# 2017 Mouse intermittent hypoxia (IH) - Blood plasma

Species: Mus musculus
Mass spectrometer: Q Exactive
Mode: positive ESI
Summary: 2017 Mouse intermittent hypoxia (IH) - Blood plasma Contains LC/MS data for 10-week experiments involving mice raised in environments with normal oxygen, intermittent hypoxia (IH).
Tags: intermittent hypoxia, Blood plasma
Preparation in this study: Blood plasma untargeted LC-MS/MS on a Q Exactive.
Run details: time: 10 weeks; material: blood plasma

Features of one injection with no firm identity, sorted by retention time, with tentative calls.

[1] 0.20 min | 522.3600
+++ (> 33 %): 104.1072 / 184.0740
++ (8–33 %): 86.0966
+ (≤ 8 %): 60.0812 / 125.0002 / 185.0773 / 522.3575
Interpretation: By mass alone: 104.1072 C5H14NO+, 86.0966 C5H12N+. Possible markers: 104.1072 (choline). No formula scored well. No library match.

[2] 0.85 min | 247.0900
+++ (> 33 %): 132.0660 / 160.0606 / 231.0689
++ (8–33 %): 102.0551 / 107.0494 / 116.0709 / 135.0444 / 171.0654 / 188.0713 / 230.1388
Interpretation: Peaks explained: 160.0606 C6H10NO4+, 135.0444 C8H7O2+, 132.0660 C5H10NO3+, 107.0494 C7H7O+. C9H15N2O6+; most likely C9H14N2O6 as [M+H]+. No structure assigned.

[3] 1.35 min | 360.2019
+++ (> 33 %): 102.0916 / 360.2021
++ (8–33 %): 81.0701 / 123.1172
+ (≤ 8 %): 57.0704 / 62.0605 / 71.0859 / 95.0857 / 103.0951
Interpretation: Assigned ions: 123.1172 C9H15+, 102.0916 C5H12NO+, 81.0701 C6H9+, 62.0605 C2H8NO+. C17H30NO7+; most likely C17H29NO7 as [M+H]+. No structure assigned.
Candidates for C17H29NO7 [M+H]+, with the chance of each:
- CC1(C)CC(OC(=O)CC(CC(=O)O)C(=O)O)CC(C)(C)N1CCO (in silico): 0.13
- something else: 0.87

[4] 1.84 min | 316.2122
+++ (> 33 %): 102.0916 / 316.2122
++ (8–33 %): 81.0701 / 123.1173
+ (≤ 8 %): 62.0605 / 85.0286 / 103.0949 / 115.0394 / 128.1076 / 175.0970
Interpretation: Fragments: 123.1173 C9H15+, 102.0916 C5H12NO+, 81.0701 C6H9+. C16H30NO5+; most likely C16H29NO5 as [M+H]+. No structure assigned.
Candidates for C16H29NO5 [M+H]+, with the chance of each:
- COC(=O)CCC(=O)OCCN1C(C)(C)CC(O)CC1(C)C: 0.11
- CC1(C)CC(OC(=O)CCCC(=O)O)CC(C)(C)N1CCO (in silico): 0.03
- COC(=O)CCC(=O)OC1CC(C)(C)N(CCO)C(C)(C)C1 (in silico): 0.03
- something else: 0.83

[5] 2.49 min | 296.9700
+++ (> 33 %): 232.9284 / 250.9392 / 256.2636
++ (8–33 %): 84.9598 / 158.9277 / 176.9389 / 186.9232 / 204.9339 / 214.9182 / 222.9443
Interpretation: Reads as inorganic or metal-containing ion.

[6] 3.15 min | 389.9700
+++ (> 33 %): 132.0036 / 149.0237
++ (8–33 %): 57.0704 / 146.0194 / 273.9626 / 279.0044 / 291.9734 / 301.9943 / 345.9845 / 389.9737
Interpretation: By mass alone: 57.0704 C4H9+. No formula scored well. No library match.

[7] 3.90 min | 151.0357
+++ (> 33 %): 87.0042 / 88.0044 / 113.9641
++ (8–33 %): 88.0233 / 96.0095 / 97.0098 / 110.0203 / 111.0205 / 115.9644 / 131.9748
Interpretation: No formula scored well. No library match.

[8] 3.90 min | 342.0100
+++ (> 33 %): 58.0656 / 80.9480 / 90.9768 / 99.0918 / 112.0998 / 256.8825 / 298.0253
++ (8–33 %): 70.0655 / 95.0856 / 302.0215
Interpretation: By mass alone: 99.0918 C5H11N2+, 95.0856 C7H11+, 70.0655 C4H8N+, 58.0656 C3H8N+. Possible markers: 70.0655 (proline immonium). No formula scored well. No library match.
